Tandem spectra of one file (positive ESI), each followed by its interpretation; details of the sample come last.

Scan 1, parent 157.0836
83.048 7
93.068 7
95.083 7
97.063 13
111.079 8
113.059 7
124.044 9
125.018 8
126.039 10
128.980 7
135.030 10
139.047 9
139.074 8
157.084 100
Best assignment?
Ion formula probably C6H14NaO3+. Another ion of the same compound would help confirm this. RT 0.8 min.

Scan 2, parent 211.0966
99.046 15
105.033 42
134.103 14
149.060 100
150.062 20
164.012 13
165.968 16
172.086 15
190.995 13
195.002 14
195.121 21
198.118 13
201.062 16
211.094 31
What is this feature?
Ion formula probably C11H15O4+. Some main peaks are unassigned, so the spectrum may be mixed. RT 0.8 min.

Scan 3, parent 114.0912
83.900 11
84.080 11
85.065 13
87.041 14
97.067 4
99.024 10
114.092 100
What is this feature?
Likely formula C6H11NO ([M+H]+, ion C6H12NO+). RT 0.8 min.

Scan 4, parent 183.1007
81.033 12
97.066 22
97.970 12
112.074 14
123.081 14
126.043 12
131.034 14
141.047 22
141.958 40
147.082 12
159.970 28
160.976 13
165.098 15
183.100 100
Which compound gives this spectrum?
Ion formula probably C10H15O3+. This spectrum alone may not be enough to confirm it. RT 0.9 min.

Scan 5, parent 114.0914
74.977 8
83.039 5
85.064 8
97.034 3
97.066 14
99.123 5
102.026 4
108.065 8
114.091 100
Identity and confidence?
Ion formula probably C6H12NO+. RT 0.9 min.

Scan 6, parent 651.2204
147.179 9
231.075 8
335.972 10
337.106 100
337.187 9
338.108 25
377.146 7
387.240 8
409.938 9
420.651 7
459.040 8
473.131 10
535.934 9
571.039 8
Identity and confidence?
[2M+Na]+ of C18H18O5; a weak lead is Diethylene glycol dibenzoate, O=C(OCCOCCOC(=O)c1ccccc1)c1ccccc1 or something close to it. Another ion of the same compound would help confirm this. Estimated probability 0.53. RT 0.9 min.
Peaks: 377.146 = C16H25O10+

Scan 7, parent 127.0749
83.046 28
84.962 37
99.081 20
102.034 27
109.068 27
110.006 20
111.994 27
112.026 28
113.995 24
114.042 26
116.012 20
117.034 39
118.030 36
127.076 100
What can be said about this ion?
Ion formula probably C7H11O2+. This scan alone may not settle the call. RT 0.9 min.

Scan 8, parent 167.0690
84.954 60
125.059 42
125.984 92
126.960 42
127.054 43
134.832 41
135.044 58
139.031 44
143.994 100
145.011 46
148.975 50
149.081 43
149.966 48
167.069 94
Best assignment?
Ion formula probably C9H11O3+. Another ion of the same compound would help confirm this. Some main peaks are unassigned, so the spectrum may be mixed. RT 0.9 min.

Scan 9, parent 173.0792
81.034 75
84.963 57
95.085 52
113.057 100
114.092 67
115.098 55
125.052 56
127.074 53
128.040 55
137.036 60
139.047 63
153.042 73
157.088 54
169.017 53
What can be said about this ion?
Precursor loses CH2O2 to 127.074, C2H4O2 to 113.057. No formula scored well. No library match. RT 0.9 min.

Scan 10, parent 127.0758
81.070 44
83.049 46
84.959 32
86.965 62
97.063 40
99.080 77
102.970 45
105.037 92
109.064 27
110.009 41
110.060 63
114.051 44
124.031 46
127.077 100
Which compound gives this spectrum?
Precursor loses CO to 99.080, CH2O2 to 81.070. Small ions: 81.070 C6H9+. No formula scored well. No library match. RT 1.0 min.

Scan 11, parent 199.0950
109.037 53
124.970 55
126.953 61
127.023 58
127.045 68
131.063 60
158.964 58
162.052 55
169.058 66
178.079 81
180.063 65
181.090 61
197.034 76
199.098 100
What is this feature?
Ion formula probably C10H15O4+. This scan alone may not settle the call. Some main peaks are unassigned, so the spectrum may be mixed. RT 1.0 min.

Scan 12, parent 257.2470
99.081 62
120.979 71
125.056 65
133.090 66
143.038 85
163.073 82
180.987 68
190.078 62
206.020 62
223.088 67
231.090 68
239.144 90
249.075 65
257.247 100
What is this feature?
Ion formula probably C16H33O2+. This scan alone may not settle the call. Some main peaks are unassigned, so the spectrum may be mixed. RT 1.0 min.

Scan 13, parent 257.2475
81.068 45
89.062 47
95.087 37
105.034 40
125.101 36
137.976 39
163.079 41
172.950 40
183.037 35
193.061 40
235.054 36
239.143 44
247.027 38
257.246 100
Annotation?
Ion formula probably C16H33O2+. Some main peaks are unassigned, so the spectrum may be mixed. RT 1.0 min.

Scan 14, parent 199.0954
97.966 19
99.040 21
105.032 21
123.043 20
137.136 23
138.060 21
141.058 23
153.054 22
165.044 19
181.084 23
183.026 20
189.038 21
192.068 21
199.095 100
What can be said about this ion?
Ion formula probably C10H15O4+. This scan alone may not settle the call. Some main peaks are unassigned, so the spectrum may be mixed. RT 1.1 min.

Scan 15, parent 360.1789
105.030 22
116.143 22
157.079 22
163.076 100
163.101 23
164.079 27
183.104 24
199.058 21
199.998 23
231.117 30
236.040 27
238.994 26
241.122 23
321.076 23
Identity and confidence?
Ion formula probably C20H26NO5+. This scan alone may not settle the call. Some main peaks are unassigned, so the spectrum may be mixed. RT 1.1 min.

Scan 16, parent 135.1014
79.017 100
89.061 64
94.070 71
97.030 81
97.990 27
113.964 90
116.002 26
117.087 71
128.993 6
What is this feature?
Ion formula probably C6H15O3+. Some main peaks are unassigned, so the spectrum may be mixed. RT 1.1 min.

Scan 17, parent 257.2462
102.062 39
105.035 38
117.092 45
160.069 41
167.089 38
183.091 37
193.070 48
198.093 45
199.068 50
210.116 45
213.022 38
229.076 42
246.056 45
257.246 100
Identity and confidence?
Ion formula probably C16H33O2+. This scan alone may not settle the call. Some main peaks are unassigned, so the spectrum may be mixed. RT 1.1 min.

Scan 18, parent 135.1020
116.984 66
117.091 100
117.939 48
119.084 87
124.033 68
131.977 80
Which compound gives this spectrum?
Likely formula C6H14O3 ([M+H]+, ion C6H15O3+). Some main peaks are unassigned, so the spectrum may be mixed. RT 1.2 min.

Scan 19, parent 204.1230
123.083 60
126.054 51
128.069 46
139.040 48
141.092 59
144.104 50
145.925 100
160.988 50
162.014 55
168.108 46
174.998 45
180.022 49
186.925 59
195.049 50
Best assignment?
Ion formula probably C9H18NO4+. This scan alone may not settle the call. Some main peaks are unassigned, so the spectrum may be mixed. RT 1.2 min.

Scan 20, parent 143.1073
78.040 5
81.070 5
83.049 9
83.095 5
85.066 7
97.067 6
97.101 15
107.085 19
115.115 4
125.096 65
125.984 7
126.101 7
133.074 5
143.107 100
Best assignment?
Composition C8H15O2+; not identified further. This scan alone may not settle the call. Estimated probability 0.97. RT 1.3 min.
Structure candidates for C8H14O2 [M+H]+, most likely first: CCCC1CCCC(=O)O1: 9% | gamma-Octanolactone, CCCCC1CCC(=O)O1: 6% | 6,7-dimethyloxepan-2-one, CC1CCCC(=O)OC1C: 5% | other: 80%
Peaks: 143.107 = C8H15O2+ (precursor) | 125.096 = C8H13O+ (H2O lost) | 107.085 = C8H11+ (2 H2O lost) | 97.101 = C7H13+ (CH2O2 lost) | 85.066 = C5H9O+ (C3H6O lost) | 83.049 = C5H7O+ (C3H8O lost) | 81.070 = C6H9+ (C2H6O2 lost)

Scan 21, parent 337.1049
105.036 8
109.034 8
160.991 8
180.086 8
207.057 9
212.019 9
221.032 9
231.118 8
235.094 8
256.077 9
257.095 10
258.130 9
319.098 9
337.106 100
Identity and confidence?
Ion formula probably C18H18NaO5+. Another ion of the same compound would help confirm this. RT 1.4 min.

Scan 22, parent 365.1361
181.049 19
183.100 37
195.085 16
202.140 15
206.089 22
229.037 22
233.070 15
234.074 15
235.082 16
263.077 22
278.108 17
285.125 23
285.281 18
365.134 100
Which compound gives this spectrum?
Ion formula probably C20H22NaO5+. Another ion of the same compound would help confirm this. RT 1.4 min.

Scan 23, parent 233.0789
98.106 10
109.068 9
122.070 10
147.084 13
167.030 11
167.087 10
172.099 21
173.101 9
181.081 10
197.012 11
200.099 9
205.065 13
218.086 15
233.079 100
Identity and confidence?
Ion formula probably C11H14NaO4+. Another ion of the same compound would help confirm this. RT 1.4 min.

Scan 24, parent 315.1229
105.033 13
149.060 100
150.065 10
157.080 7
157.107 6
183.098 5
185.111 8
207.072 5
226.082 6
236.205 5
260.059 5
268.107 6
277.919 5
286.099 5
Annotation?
Ion formula probably C18H19O5+. Estimated probability 0.63. RT 1.4 min.
Structure candidates for C18H18O5 [M+H]+, most likely first: Diethylene glycol dibenzoate, O=C(OCCOCCOC(=O)c1ccccc1)c1ccccc1: 43% | other: 57%
Peaks: 149.060 = C9H9O2+ (C9H10O3 lost) | 105.033 = C7H5O+

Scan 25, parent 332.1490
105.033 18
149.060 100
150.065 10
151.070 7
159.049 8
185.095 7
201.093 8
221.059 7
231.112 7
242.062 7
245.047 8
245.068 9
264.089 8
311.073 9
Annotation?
Ion formula probably C18H22NO5+. Estimated probability 0.57. RT 1.4 min.
Peaks: 264.089 = C13H14NO5+ (C5H8 lost) | 245.047 = C13H9O5+ (C5H13N lost) | 221.059 = C15H9O2+ (C3H13NO3 lost) | 185.095 = C13H13O+ (C5H9NO4 lost) | 149.060 = C9H9O2+ (C9H13NO3 lost) | 105.033 = C7H5O+

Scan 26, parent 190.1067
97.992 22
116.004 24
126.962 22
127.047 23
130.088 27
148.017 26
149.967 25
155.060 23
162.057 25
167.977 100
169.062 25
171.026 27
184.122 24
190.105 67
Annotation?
No formula scored well. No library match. RT 1.4 min.

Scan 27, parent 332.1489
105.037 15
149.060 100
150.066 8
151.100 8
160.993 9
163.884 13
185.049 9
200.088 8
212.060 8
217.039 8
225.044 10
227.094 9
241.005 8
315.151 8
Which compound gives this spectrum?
Ion formula probably C18H22NO5+. Estimated probability 0.50. RT 1.5 min.
Peaks: 149.060 = C9H9O2+ (C9H13NO3 lost)

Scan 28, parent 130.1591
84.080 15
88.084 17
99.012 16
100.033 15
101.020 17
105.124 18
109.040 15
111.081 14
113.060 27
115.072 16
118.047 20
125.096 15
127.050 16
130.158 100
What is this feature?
Ion formula probably C8H20N+. Some main peaks are unassigned, so the spectrum may be mixed. RT 1.5 min.

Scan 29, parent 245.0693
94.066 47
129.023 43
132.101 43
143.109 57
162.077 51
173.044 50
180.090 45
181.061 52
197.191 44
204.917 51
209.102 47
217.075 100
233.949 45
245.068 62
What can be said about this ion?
Precursor loses CO to 217.075. Small ions: 94.066 C6H8N+. No formula scored well. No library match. RT 1.6 min.

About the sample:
Organism: Homo sapiens
Instrument: maXis (Bruker Daltonics maXis series)
Preparation in this study: Stool swab extraction in 96-well plates; C18 reversed-phase LC-MS/MS, positive mode, maXis QTOF.
Material: human stool
Data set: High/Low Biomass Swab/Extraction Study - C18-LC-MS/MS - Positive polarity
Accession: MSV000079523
